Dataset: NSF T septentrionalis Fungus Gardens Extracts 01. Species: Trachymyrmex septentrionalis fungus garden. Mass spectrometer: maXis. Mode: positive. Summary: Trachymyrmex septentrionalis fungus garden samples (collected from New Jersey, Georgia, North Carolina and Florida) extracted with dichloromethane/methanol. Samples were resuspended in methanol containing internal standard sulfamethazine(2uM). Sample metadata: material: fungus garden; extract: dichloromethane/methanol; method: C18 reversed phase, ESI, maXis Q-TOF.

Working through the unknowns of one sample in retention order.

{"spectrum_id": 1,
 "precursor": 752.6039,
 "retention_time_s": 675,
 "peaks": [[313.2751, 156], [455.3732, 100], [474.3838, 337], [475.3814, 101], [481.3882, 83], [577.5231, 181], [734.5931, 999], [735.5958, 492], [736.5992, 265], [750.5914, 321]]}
Best ion formula, uncertain: C44H82NO8+. A better scan would help confirm this.

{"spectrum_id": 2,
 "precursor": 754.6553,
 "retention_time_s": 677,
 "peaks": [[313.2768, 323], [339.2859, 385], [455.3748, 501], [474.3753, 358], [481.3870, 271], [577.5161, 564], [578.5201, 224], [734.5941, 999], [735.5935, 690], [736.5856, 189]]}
Best ion formula, uncertain: C45H88NO7+. Much of the strong signal is not assigned to this ion.

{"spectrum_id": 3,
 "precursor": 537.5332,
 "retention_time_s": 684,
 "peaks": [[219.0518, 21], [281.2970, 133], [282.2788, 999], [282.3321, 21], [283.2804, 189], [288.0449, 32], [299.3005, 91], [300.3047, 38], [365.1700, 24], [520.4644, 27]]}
[M+H]+ of C34H68N2O2; a weak lead is N-[2-(hexadecanoylamino)ethyl]hexadecanamide, CCCCCCCCCCCCCCCC(=O)NCCNC(=O)CCCCCCCCCCCCCCC or something close to it. A better scan would help confirm this.
Annotated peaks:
- m/z 282.2788 C18H36NO+
Structure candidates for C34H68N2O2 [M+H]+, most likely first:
- N-[2-(hexadecanoylamino)ethyl]hexadecanamide, CCCCCCCCCCCCCCCC(=O)NCCNC(=O)CCCCCCCCCCCCCCC (53%)
- something else (47%)

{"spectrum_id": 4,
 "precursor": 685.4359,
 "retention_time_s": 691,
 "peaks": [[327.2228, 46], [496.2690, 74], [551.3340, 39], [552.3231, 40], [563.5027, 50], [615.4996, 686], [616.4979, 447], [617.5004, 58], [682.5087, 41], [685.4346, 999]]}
Ion formula C42H63NaO4P+; adduct and structure open. This ion alone may not settle the call. Much of the strong signal is not assigned to this ion.

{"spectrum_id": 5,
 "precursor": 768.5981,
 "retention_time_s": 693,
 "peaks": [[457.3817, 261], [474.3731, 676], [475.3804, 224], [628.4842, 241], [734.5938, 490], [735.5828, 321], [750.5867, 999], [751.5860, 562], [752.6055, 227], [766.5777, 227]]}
Best ion formula, uncertain: C44H82NO9+.

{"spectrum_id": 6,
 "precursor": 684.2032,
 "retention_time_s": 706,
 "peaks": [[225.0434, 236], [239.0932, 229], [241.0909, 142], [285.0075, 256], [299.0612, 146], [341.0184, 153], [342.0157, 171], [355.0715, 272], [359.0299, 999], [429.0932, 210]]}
Likely siloxane background ion. A better scan would help confirm this.

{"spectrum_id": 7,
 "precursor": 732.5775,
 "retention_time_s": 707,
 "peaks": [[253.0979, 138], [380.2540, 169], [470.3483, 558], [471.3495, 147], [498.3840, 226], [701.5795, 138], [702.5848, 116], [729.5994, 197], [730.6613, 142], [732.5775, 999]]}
Best ion formula, uncertain: C44H78NO7+.

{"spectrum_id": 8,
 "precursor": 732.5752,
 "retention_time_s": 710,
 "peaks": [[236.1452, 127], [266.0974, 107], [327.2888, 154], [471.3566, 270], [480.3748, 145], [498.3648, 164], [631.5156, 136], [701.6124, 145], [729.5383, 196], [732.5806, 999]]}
Best ion formula, uncertain: C44H78NO7+. A better scan would help confirm this.

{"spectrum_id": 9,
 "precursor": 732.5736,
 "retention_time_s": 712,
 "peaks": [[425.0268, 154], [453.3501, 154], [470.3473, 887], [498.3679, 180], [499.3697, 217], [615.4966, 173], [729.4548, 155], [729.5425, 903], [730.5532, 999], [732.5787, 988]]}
Best ion formula, uncertain: C44H78NO7+. A better scan would help confirm this.

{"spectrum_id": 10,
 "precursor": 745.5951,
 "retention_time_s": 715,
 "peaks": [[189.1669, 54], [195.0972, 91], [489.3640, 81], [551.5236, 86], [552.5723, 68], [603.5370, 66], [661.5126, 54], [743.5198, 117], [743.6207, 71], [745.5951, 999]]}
Best ion formula, uncertain: C44H82NaO7+. This ion alone may not settle the call.

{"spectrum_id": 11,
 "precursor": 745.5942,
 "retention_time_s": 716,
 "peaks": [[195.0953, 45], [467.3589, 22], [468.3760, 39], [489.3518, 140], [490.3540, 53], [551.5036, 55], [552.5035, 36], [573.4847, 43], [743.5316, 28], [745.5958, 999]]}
Best ion formula, uncertain: C44H82NaO7+. This ion alone may not settle the call.

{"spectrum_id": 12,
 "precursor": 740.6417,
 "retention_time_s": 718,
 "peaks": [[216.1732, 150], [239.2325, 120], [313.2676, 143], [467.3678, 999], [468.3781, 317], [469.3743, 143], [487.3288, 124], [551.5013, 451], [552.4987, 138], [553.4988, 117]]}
Best ion formula, uncertain: C44H86NO7+. A better scan would help confirm this.

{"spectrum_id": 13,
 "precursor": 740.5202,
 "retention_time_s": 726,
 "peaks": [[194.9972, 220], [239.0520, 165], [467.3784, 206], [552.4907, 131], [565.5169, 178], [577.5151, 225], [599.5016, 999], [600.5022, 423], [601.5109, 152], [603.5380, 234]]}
Likely formula C41H74NO8P ([M+H]+, ion C41H75NO8P+). Likely class: Glycerophospholipids.
Annotated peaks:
- m/z 599.5016 C39H67O4+
- m/z 565.5169 C36H69O4+
